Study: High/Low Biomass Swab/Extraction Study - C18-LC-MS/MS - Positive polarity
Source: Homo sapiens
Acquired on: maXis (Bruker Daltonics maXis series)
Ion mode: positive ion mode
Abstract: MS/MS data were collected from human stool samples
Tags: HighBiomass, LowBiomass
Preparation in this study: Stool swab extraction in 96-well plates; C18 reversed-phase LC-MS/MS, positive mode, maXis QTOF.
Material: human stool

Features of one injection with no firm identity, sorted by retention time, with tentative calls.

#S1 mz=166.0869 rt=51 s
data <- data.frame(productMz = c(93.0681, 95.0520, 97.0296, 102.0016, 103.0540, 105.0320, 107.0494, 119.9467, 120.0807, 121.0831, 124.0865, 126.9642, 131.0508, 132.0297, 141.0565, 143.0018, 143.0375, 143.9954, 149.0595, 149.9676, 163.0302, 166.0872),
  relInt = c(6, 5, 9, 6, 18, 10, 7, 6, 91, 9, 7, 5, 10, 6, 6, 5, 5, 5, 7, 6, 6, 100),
  assignment = c(NA, NA, "C5H5O2+ loss of C4H7N", NA, "C8H7+ loss of CH5NO2", NA, "C7H7O+ loss of C2H5NO", NA, "C8H10N+ loss of CH2O2", NA, NA, NA, NA, NA, NA, NA, NA, NA, "C9H9O2+ loss of NH3", NA, NA, "C9H12NO2+ precursor"))
-> C9H12NO2+; most likely C9H11NO2 as [M+H]+. No structure assigned.

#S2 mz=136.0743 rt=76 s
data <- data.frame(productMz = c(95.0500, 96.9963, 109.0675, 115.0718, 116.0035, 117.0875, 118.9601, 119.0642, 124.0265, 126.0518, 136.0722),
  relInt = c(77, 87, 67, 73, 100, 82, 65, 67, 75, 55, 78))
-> Tentative composition C6H11NNaO+. This ion alone may not settle the call. Some main peaks are unassigned, so the spectrum may be mixed.

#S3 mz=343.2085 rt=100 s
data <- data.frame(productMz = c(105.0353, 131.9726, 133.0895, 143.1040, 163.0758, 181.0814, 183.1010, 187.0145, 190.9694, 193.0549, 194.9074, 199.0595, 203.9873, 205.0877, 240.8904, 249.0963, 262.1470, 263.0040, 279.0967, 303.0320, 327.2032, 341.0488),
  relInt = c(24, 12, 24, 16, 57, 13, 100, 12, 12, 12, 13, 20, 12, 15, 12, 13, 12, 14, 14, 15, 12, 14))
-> Ion formula C16H32NaO6+; adduct and structure open. A better scan would help confirm this. Some main peaks are unassigned, so the spectrum may be mixed.

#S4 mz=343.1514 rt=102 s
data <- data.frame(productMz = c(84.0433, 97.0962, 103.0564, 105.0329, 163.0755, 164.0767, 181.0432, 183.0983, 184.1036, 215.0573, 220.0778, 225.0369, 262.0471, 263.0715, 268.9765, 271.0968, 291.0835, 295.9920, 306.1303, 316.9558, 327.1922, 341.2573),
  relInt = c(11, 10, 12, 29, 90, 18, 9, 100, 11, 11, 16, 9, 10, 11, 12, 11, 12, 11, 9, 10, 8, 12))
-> Tentative composition C20H23O5+. A better scan would help confirm this. Some main peaks are unassigned, so the spectrum may be mixed.

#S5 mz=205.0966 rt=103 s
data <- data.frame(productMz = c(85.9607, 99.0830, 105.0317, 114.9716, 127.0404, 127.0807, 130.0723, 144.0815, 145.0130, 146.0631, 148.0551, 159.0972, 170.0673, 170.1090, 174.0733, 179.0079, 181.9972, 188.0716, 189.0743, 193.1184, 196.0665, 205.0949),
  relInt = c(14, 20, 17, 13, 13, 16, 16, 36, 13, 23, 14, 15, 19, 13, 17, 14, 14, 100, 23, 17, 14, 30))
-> Tentative composition C11H13N2O2+. Some main peaks are unassigned, so the spectrum may be mixed.

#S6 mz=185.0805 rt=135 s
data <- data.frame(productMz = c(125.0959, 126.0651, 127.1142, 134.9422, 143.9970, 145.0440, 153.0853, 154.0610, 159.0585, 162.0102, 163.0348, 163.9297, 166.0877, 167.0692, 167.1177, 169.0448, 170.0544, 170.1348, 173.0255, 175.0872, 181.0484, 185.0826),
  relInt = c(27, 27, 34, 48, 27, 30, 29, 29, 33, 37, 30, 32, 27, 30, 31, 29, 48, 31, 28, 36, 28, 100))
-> Ion formula C9H13O4+; adduct and structure open. A better scan would help confirm this. Some main peaks are unassigned, so the spectrum may be mixed.

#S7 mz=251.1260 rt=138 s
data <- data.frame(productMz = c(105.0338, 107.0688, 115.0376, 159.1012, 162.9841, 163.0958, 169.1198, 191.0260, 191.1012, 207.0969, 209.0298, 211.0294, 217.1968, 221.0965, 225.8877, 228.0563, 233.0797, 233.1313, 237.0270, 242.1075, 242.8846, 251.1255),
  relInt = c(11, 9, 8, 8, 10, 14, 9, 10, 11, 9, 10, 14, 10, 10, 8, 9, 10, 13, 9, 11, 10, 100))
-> Tentative composition C12H20NaO4+. This ion alone may not settle the call.

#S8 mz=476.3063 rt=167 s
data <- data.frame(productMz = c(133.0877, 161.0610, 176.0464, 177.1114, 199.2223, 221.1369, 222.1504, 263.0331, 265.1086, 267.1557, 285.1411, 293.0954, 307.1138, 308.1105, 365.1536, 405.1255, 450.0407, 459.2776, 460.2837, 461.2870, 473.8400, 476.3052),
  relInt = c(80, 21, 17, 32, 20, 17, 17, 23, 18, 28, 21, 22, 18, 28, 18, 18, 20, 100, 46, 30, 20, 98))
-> Tentative composition C20H46NO11+.

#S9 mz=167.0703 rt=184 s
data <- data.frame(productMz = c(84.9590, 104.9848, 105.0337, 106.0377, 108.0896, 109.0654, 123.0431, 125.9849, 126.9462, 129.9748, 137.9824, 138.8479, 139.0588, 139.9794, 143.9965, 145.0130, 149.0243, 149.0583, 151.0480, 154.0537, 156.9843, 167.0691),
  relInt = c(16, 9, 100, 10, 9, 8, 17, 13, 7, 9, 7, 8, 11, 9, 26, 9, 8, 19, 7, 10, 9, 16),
  assignment = c(NA, NA, "C7H5O+ loss of C2H6O2", NA, NA, "C7H9O+ loss of C2H2O2", "C7H7O2+ loss of C2H4O", NA, NA, NA, NA, NA, NA, NA, NA, NA, NA, NA, NA, NA, NA, "C9H11O3+ precursor"))
-> C9H11O3+; most likely C9H10O3 as [M+H]+. No structure assigned.
Structure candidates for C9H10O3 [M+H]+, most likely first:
2-Hydroxyethyl benzoate, O=C(OCCO)c1ccccc1: 0.13
none of these: 0.87

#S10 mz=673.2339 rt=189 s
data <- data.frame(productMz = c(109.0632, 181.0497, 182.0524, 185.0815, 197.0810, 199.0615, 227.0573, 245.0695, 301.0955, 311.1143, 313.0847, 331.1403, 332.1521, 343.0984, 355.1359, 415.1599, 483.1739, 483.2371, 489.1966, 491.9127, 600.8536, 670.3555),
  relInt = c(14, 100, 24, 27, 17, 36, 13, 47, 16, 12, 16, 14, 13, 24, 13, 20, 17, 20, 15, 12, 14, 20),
  assignment = c(NA, "C9H9O4+", NA, "C9H13O4+", "C10H13O4+", "C9H11O5+", "C10H11O6+", NA, NA, "C15H19O7+", "C21H13O3+", "C15H23O8+", NA, "C22H15O4+", NA, "C19H27O10+", "C19H31O14+", "C28H35O7+", "C22H33O12+", NA, NA, NA))
-> Tentative composition C30H41O17+.

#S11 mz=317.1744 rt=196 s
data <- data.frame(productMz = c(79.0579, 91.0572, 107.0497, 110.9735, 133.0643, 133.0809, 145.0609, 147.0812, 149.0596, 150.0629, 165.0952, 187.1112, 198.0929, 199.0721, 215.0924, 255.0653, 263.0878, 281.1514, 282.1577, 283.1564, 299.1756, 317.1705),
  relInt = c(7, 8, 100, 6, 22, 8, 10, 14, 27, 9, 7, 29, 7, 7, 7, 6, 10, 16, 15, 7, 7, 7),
  assignment = c(NA, NA, "C7H7O+", NA, "C9H9O+", NA, NA, "C10H11O+", "C9H9O2+", NA, NA, "C13H15O+", NA, NA, NA, NA, NA, "C19H21O2+ loss of 2 H2O", NA, NA, NA, NA))
-> C19H25O4+; most likely C19H24O4 as [M+H]+. No structure assigned.

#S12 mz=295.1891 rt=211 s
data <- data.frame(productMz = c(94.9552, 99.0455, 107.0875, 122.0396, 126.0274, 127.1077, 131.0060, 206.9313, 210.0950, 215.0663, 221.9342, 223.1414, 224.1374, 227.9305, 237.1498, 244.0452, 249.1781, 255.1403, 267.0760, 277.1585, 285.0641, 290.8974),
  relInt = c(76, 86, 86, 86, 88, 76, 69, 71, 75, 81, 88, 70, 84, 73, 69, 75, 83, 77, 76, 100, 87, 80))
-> Tentative composition C17H27O4+. A better scan would help confirm this. Some main peaks are unassigned, so the spectrum may be mixed.

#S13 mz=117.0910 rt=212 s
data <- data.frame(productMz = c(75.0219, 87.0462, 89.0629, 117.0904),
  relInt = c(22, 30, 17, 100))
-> Ion formula C6H13O2+; adduct and structure open. A better scan would help confirm this.

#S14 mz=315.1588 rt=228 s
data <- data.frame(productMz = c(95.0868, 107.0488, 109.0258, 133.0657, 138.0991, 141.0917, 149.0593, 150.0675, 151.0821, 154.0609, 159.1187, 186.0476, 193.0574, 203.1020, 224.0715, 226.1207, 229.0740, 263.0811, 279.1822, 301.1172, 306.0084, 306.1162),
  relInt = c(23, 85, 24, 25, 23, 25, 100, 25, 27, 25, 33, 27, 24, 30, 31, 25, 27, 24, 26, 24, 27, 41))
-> C19H23O4+; most likely C19H22O4 as [M+H]+. No structure assigned. Some main peaks are unassigned, so the spectrum may be mixed.

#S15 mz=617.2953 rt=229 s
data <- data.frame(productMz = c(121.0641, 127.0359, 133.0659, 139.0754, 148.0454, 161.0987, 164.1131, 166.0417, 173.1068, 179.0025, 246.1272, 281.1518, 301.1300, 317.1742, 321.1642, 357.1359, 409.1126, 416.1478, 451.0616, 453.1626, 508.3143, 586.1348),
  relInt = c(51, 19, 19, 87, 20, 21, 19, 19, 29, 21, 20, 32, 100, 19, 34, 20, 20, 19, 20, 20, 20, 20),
  assignment = c("C8H9O+", NA, "C9H9O+", "C8H11O2+", NA, NA, NA, NA, NA, NA, NA, "C19H21O2+", "C14H21O7+", "C19H25O4+", "C25H21+", "C20H21O6+", "C19H21O10+", NA, NA, NA, NA, NA))
-> Tentative composition C33H45O11+. A better scan would help confirm this.

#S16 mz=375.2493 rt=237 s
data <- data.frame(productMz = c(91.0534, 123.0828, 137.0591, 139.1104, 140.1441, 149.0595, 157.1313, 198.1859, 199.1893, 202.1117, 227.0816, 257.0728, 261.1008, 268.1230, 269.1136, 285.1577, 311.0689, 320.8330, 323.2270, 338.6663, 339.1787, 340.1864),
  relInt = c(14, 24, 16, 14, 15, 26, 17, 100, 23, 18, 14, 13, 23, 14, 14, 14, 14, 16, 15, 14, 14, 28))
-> Tentative composition C18H35N2O6+. Some main peaks are unassigned, so the spectrum may be mixed.

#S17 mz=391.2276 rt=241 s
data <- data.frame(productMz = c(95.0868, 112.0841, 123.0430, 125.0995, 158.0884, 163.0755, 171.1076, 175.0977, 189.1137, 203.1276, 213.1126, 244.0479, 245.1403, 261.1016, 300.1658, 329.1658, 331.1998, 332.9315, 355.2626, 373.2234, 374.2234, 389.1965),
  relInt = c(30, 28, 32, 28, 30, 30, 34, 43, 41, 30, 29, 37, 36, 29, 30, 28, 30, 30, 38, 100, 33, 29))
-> Mass differences fit C3H9NO2 to 300.1658. By mass alone: 95.0868 C7H11+. No confident formula. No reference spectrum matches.

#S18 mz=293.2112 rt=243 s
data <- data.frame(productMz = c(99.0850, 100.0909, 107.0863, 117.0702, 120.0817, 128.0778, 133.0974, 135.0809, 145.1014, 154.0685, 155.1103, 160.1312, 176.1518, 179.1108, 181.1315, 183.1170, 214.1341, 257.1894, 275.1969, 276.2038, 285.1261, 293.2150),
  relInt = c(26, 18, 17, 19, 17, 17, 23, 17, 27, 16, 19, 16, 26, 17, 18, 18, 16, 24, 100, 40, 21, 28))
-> Mass differences fit 2 H2O to 257.1894. By mass alone: 145.1014 C11H13+, 117.0702 C9H9+, 107.0863 C8H11+. No confident formula. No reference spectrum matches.

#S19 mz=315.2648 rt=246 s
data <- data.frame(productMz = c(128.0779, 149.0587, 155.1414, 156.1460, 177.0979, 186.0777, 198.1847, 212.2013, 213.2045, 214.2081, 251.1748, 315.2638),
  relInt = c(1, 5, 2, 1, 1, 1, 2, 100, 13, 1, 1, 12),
  assignment = c(NA, "C9H9O2+", NA, NA, NA, NA, NA, "C13H26NO+", NA, NA, NA, "C17H35N2O3+ precursor"))
-> [M+H]+ of C17H34N2O3; best candidate, uncertain: 2-[3-(decanoylamino)propyl-dimethylazaniumyl]acetate, CCCCCCCCCC(=O)NCCC[N+](C)(C)CC(=O)[O-].
Structure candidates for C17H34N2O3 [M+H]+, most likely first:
2-[3-(decanoylamino)propyl-dimethylazaniumyl]acetate, CCCCCCCCCC(=O)NCCC[N+](C)(C)CC(=O)[O-]: 0.54
none of these: 0.46

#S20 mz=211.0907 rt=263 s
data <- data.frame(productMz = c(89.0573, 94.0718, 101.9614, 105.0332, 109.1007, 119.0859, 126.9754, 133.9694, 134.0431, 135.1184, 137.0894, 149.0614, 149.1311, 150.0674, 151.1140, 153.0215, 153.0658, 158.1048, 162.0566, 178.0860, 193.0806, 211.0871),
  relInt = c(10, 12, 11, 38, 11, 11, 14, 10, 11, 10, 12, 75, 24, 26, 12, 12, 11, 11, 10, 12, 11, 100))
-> Mass differences fit H2O to 193.0806, C2H2O3 to 137.0894. By mass alone: 135.1184 C10H15+, 119.0859 C9H11+. No confident formula. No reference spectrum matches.

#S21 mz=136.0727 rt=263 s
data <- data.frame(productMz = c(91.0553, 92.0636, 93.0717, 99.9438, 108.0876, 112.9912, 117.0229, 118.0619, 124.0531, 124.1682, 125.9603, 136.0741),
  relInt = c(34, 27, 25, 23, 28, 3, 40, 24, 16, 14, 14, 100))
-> Mass differences fit H2O to 118.0619. No confident formula. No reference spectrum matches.

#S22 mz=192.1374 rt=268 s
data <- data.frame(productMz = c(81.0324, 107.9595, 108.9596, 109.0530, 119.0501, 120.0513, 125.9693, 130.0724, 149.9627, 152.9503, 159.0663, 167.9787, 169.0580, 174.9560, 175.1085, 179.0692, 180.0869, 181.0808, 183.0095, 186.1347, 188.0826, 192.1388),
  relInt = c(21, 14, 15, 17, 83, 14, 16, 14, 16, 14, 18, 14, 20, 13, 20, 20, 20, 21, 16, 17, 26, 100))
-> Ion formula C12H18NO+; adduct and structure open. A better scan would help confirm this. Some main peaks are unassigned, so the spectrum may be mixed.
